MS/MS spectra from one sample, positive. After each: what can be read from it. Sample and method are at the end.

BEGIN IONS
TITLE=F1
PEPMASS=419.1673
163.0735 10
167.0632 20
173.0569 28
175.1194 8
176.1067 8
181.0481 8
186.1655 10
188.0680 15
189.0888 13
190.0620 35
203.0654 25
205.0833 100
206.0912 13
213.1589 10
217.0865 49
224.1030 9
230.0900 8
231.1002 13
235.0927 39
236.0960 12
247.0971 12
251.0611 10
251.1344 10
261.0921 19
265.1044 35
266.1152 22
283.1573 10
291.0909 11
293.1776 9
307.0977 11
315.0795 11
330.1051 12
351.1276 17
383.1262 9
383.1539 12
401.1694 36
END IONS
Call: Best ion formula, uncertain: C22H27O8+. Much of the strong signal is not assigned to this ion. RT = 182 s

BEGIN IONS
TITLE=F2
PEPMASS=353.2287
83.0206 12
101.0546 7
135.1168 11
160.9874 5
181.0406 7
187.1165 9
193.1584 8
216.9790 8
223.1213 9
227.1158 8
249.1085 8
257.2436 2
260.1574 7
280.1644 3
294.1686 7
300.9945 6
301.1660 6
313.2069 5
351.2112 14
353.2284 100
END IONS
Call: Best ion formula, uncertain: C20H33O5+. A better scan would help confirm this. RT = 196 s

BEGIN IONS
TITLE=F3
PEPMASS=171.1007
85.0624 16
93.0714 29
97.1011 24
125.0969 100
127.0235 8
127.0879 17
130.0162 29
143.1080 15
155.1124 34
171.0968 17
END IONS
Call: Likely formula C9H14O3 ([M+H]+, ion C9H15O3+). RT = 187 s

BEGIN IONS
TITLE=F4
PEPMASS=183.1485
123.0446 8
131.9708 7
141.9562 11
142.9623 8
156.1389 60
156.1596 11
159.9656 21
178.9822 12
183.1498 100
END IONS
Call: Composition C10H19N2O+; not identified further. A better scan would help confirm this. RT = 195 s

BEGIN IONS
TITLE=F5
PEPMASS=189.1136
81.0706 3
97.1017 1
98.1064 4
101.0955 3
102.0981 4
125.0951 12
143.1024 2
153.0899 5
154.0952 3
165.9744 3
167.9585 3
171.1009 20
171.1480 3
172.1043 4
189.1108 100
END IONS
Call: By mass alone: 97.1017 C7H13+, 81.0706 C6H9+. RT = 185 s

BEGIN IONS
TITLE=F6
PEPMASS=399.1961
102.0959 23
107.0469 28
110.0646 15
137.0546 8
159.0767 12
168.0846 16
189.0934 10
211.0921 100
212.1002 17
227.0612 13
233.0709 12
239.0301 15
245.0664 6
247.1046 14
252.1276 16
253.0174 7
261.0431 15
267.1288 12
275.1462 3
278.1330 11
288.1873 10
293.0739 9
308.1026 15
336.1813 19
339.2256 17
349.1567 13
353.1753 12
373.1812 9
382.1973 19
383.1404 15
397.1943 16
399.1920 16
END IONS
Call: Best ion formula, uncertain: C18H32NaO8+. Another ion of the same compound would help confirm this. Much of the strong signal is not assigned to this ion. RT = 187 s

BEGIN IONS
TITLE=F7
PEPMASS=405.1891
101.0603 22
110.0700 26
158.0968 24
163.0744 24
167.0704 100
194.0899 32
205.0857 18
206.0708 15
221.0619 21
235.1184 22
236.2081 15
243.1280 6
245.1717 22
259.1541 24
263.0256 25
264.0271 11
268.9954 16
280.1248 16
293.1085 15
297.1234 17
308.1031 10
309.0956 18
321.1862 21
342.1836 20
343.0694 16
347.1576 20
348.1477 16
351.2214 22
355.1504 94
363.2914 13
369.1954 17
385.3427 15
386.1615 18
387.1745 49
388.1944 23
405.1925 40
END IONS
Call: Likely formula C22H28O7 ([M+H]+, ion C22H29O7+). Much of the strong signal is not assigned to this ion. RT = 181 s

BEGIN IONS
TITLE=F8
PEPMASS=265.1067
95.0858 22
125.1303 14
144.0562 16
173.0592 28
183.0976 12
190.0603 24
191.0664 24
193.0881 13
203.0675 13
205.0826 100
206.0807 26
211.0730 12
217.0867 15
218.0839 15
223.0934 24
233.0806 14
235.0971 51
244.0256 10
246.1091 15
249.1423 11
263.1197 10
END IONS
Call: Best ion formula, uncertain: C14H17O5+. Much of the strong signal is not assigned to this ion. RT = 183 s

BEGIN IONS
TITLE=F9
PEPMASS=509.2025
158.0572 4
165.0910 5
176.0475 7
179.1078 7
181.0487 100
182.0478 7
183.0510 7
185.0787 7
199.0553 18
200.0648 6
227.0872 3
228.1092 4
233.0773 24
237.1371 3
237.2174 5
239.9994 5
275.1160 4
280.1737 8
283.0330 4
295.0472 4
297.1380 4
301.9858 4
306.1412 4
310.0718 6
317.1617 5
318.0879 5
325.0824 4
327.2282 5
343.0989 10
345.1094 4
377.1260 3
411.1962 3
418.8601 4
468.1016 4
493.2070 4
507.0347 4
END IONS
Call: Best ion formula, uncertain: C25H33O11+. A better scan would help confirm this. RT = 197 s

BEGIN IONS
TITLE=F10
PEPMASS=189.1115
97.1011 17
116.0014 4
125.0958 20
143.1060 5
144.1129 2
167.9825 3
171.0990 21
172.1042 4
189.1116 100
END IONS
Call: Likely formula C9H16O4 ([M+H]+, ion C9H17O4+). A better scan would help confirm this. RT = 186 s.
Chance of each structure for C9H16O4 [M+H]+: Azelaic acid, O=C(O)CCCCCCCC(=O)O 0.36; other 0.64

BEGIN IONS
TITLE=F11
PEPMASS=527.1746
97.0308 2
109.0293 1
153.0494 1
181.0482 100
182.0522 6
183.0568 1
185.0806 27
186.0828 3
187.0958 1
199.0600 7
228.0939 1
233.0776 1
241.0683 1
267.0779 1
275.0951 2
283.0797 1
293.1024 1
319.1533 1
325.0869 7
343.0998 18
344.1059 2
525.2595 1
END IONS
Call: Tentatively COc1cc(C(=O)OCC2OC(Oc3cc(OC)c(OC)c(OC)c3)C(O)C(O)C2O)cc(OC)c1O or a related isomer (C24H30O13, [M+H]+). RT = 195 s.
Chance of each structure for C24H30O13 [M+H]+: COc1cc(C(=O)OCC2OC(Oc3cc(OC)c(OC)c(OC)c3)C(O)C(O)C2O)cc(OC)c1O 0.12; COc1cc(OC)c(OC2OC(COC(=O)c3cc(OC)c(O)c(OC)c3)C(O)C(O)C2O)c(OC)c1 (in silico) 0.04; other 0.84

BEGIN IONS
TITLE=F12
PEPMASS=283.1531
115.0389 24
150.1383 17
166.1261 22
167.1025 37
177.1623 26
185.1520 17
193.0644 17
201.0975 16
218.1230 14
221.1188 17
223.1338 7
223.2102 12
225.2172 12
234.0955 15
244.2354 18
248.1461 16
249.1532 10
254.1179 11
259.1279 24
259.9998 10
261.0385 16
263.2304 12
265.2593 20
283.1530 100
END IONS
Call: Best ion formula, uncertain: C15H23O5+. A better scan would help confirm this. Much of the strong signal is not assigned to this ion. RT = 189 s

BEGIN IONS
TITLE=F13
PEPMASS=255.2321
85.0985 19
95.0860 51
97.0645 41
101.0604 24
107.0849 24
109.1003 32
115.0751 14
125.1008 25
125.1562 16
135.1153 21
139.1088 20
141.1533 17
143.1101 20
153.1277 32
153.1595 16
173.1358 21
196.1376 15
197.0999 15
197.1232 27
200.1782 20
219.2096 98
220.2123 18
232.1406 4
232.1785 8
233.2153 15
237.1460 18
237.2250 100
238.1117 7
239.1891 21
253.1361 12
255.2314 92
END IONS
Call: Likely formula C16H30O2 ([M+H]+, ion C16H31O2+). RT = 189 s

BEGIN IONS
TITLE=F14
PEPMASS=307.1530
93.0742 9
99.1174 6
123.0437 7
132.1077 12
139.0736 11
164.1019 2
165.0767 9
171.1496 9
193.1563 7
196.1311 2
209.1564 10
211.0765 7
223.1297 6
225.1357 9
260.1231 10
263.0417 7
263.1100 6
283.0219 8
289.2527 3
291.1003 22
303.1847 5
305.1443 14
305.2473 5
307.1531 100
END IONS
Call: Best ion formula, uncertain: C15H24NaO5+. A better scan would help confirm this. RT = 183 s

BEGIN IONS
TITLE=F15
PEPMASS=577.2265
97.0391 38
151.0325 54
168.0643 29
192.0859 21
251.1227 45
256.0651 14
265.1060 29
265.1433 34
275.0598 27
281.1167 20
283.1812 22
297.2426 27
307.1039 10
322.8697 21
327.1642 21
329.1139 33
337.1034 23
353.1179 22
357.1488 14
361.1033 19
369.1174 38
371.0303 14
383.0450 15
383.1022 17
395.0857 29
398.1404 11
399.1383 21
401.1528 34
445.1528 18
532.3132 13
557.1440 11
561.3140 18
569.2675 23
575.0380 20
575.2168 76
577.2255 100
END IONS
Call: Best ion formula, uncertain: C27H38NaO12+. A better scan would help confirm this. Much of the strong signal is not assigned to this ion. RT = 183 s

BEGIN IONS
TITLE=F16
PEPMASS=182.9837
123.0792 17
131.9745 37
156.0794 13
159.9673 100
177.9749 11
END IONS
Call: Likely inorganic or metal-containing ion. RT = 193 s

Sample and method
Organism: Homo sapiens
Mass spectrometer: maXis
Preparation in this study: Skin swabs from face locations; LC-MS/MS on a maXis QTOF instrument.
Time: day 14, 84 hours after use
Material: facial skin swab
Treatment: Colgate facial cleanser
Data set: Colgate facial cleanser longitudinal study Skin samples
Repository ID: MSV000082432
